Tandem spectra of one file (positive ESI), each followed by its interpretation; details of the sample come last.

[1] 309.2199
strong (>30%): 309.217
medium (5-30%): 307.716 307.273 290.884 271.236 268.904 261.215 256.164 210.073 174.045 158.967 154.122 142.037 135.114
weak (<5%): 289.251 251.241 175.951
Best ion formula, uncertain: C20H30NaO+. This ion alone may not settle the call. Retention 12.1 min.

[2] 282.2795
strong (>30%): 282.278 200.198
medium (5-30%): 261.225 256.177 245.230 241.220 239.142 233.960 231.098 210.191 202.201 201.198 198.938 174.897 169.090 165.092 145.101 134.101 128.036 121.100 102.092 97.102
Best ion formula, uncertain: C18H36NO+. Some main peaks are unassigned, so the spectrum may be mixed. Retention 11.3 min.

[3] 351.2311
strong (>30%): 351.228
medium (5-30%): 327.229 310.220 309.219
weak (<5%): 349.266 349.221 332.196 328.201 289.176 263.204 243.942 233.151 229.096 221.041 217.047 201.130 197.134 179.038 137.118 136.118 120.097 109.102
The ion is C22H32NaO2+. This ion alone may not settle the call. Retention 11.7 min.

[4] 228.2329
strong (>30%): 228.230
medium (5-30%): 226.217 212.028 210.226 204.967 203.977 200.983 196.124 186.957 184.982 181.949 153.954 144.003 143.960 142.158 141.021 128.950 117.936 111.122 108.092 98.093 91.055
Best ion formula, uncertain: C14H30NO+. A better scan would help confirm this. Retention 11.7 min.

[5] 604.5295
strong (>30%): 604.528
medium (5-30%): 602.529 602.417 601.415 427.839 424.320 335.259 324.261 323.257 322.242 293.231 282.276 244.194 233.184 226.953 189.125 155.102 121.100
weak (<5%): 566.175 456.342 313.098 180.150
The ion is C36H71NNaO4+. This ion alone may not settle the call. Retention 12.2 min.

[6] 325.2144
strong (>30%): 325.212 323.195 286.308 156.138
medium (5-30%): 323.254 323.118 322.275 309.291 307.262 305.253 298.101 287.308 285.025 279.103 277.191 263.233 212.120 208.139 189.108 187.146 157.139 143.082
The ion is C20H30NaO2+. This ion alone may not settle the call. Some main peaks are unassigned, so the spectrum may be mixed. Retention 11.2 min.

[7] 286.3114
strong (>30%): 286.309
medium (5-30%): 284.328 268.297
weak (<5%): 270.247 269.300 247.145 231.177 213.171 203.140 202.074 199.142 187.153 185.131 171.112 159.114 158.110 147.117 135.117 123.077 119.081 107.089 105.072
Best ion formula, uncertain: C18H40NO+. Retention 10.9 min.

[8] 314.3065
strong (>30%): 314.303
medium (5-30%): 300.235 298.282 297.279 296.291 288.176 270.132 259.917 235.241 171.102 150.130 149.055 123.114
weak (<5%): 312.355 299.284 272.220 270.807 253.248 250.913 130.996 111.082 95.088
The ion is C19H40NO2+. Retention 11.3 min.

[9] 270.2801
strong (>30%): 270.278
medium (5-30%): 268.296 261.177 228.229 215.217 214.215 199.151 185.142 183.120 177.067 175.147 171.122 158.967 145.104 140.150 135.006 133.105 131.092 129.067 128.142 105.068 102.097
Best ion formula, uncertain: C17H36NO+. Retention 11.7 min.

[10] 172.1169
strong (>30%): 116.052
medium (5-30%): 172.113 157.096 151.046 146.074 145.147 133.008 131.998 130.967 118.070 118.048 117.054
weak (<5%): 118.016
Ion C9H18NS+, likely [M+H]+ of C9H17NS; structure open. A better scan would help confirm this. Confidence 0.81. Retention 11.4 min.
Structure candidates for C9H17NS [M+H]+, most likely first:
  CC1=NC(CC(C)C)SC1C (14%)
  not listed (86%)
Peak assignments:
  116.052 C5H10NS+
  172.113 precursor

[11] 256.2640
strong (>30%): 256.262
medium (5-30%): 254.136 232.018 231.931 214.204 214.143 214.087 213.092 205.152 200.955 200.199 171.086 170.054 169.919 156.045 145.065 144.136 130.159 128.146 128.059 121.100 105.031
Best ion formula, uncertain: C16H34NO+. Retention 11.1 min.

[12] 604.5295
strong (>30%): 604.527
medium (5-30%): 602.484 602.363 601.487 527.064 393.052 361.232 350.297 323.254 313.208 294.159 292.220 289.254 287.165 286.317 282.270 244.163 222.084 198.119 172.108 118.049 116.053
Best ion formula, uncertain: C36H71NNaO4+. This ion alone may not settle the call. Retention 12.1 min.

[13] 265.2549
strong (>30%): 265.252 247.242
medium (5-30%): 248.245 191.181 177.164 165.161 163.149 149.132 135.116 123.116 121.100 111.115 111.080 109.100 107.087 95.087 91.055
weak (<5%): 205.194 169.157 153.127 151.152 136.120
The ion is C18H33O+. Class: Fatty Acyls. Confidence 1.00. Retention 11.9 min.
Peak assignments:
  91.055 C7H7+
  107.087 C8H11+
  109.100 C8H13+
  111.080 C7H11O+
  111.115 C8H15+
  121.100 C9H13+
  123.116 C9H15+
  135.116 C10H15+
  149.132 C11H17+
  153.127 C10H17O+
  163.149 C12H19+
  169.157 C11H21O+
  177.164 C13H21+
  191.181 C14H23+
  205.194 C15H25+
  247.242 C18H31+
  265.252 precursor

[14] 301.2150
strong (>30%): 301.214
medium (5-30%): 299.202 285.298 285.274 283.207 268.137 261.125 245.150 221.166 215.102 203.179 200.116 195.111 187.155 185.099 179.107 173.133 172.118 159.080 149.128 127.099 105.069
The ion is C18H30NaO2+. This ion alone may not settle the call. Retention 11.2 min.

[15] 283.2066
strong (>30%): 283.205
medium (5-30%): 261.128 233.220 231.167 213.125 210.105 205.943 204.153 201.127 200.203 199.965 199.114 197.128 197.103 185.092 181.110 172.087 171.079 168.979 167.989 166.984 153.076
Best ion formula, uncertain: C20H27O+. A better scan would help confirm this. Some main peaks are unassigned, so the spectrum may be mixed. Retention 11.4 min.

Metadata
Source given for the study: mixed oral bacterial isolates
Acquired on: maXis
Material: biofilm extract
Dataset: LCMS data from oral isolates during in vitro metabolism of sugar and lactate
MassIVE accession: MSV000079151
